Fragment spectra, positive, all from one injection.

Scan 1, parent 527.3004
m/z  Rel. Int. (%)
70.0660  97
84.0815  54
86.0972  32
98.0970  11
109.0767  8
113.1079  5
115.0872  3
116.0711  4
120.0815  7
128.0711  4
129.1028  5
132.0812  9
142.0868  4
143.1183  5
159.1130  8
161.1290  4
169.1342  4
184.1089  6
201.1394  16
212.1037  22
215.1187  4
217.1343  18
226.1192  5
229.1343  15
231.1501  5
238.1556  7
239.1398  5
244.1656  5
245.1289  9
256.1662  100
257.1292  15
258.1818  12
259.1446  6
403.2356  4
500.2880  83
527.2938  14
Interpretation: Small ions: 159.1130 C7H15N2O2+, 132.0812 C9H10N+, 129.1028 C6H13N2O+, 120.0815 C8H10N+, 109.0767 C6H9N2+, 98.0970 C6H12N+, 86.0972 C5H12N+, 84.0815 C5H10N+. Commonly read as 86.0972 (leucine or isoleucine immonium), 84.0815 (lysine or pipecolate immonium), though other structures fit. Formula: undetermined. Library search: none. Retention 515 s.

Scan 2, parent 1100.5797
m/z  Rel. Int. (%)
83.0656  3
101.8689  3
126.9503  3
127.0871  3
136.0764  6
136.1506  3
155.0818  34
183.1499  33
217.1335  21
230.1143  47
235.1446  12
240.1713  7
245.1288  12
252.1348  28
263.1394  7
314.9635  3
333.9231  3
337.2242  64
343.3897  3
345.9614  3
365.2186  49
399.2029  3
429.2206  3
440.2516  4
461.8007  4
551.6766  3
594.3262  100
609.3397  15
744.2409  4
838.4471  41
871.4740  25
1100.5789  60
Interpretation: Ion formula C55H78N11O13+; adduct and structure open. Class: Carboxylic acids and derivatives. Confidence 0.98. Retention 513 s.
Assigned peaks: 136.0764 C8H10NO+; 155.0818 C7H11N2O2+; 183.1499 C10H19N2O+; 217.1335 C13H17N2O+; 230.1143 C9H16N3O4+; 235.1446 C13H19N2O2+; 240.1713 C12H22N3O2+; 245.1288 C14H17N2O2+; 252.1348 C12H18N3O3+; 263.1394 C14H19N2O3+; 609.3397 C31H49N2O10+; 1100.5789 C55H78N11O13+ (precursor)

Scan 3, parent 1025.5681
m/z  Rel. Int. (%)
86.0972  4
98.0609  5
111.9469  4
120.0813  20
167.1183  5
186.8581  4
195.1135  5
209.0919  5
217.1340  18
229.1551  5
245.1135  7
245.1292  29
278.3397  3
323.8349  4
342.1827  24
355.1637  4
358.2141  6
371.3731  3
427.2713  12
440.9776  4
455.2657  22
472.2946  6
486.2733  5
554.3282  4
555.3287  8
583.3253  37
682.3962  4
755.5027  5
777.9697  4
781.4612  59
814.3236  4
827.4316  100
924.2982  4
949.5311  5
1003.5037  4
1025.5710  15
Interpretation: Tentative composition C50H77N10O13+. Confidence 0.55. Retention 514 s.
Assigned peaks: 98.0609 C5H8NO+; 120.0813 C8H10N+; 167.1183 C9H15N2O+; 195.1135 C10H15N2O2+; 209.0919 C10H13N2O3+; 217.1340 C13H17N2O+; 229.1551 C11H21N2O3+; 245.1135 C10H17N2O5+; 245.1292 C14H17N2O2+; 342.1827 C19H24N3O3+; 358.2141 C20H28N3O3+; 827.4316 C40H59N8O11+; 1025.5710 C50H77N10O13+ (precursor)

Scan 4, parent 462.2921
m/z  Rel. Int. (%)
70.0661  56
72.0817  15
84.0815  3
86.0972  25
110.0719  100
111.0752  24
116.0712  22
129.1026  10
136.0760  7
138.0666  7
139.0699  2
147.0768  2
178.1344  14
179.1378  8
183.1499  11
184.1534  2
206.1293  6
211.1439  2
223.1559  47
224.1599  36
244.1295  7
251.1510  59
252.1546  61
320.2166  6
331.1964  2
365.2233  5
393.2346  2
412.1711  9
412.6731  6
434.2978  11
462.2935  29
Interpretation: Mass differences fit CO to 434.2978. Small ions: 138.0666 C6H8N3O+, 136.0760 C8H10NO+, 129.1026 C6H13N2O+, 116.0712 C5H10NO2+, 110.0719 C5H8N3+, 86.0972 C5H12N+. Commonly read as 110.0719 (histidine immonium), 86.0972 (leucine or isoleucine immonium), though other structures fit. Formula: undetermined. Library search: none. Retention 514 s.

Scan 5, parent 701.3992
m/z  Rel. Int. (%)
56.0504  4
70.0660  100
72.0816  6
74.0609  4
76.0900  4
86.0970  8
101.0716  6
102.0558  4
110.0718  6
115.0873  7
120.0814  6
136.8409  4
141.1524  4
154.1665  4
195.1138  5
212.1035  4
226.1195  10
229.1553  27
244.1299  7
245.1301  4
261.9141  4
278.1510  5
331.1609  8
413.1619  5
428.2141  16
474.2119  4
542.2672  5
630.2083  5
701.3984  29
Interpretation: Small ions: 120.0814 C8H10N+, 115.0873 C5H11N2O+, 110.0718 C5H8N3+, 101.0716 C4H9N2O+, 86.0970 C5H12N+. Formula: undetermined. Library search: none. Retention 516 s.

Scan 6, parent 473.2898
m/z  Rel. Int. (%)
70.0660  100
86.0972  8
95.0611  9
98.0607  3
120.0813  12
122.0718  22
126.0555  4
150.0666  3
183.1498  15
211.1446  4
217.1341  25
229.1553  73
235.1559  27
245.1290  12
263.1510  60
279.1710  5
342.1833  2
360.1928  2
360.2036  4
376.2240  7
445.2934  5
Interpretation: Small ions: 122.0718 C6H8N3+, 120.0813 C8H10N+, 95.0611 C5H7N2+, 86.0972 C5H12N+. Formula: undetermined. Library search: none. Retention 514 s.

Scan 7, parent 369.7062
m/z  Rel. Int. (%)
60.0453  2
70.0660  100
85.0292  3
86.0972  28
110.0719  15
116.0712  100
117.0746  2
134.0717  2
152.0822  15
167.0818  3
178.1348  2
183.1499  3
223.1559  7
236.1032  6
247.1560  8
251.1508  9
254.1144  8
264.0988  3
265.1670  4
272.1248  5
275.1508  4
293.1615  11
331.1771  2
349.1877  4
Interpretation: Small ions: 152.0822 C7H10N3O+, 116.0712 C5H10NO2+, 110.0719 C5H8N3+, 86.0972 C5H12N+. Commonly read as 110.0719 (histidine immonium), 86.0972 (leucine or isoleucine immonium), though other structures fit. Formula: undetermined. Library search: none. Retention 516 s.

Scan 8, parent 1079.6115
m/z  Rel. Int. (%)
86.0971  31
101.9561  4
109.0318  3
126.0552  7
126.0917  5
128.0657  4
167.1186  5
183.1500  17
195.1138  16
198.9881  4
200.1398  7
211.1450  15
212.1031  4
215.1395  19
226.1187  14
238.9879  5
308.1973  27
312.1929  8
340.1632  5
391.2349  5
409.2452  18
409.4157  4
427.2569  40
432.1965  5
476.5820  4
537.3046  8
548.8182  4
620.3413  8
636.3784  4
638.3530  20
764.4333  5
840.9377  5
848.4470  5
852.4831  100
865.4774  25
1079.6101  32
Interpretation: [M+H]+ of C49H82N12O15; a weak lead is CCC(C)C(NC(=O)C(N)CC(N)=O)C(=O)N1CCCC1C(=O)N1CCCC1C(=O)NC(CC(C)C)C(=O)NC(C(=O)NC(CCC(N)=O)C(=O)NC(C(=O)N1CCCC1C(=O)NC(C(=O)O)C(C)C)C(C)O)C(C)O or something close to it. Class: Polypeptides. Confidence 0.52. Retention 515 s.
Assigned peaks: 86.0971 C5H12N+; 126.0552 C6H8NO2+; 126.0917 C7H12NO+; 167.1186 C9H15N2O+; 183.1500 C10H19N2O+; 195.1138 C10H15N2O2+; 200.1398 C9H18N3O2+; 211.1450 C11H19N2O2+; 212.1031 C9H14N3O3+; 215.1395 C10H19N2O3+; 226.1187 C10H16N3O3+; 308.1973 C16H26N3O3+; 312.1929 C15H26N3O4+; 865.4774 C34H65N12O14+; 1079.6101 C49H83N12O15+ (precursor)

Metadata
Organism or sample type: Pseudomonas frederiksbergensis
Acquired on: Q Exactive
Preparation in this study: Strains cultured, extracted and analyzed by LC-MS/MS on a Q Exactive.
Study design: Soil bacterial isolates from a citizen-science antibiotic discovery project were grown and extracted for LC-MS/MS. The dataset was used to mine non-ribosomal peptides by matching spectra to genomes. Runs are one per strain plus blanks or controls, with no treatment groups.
Sample: strain: OS210
Project: Tiny Earth JGI strains Batch 1
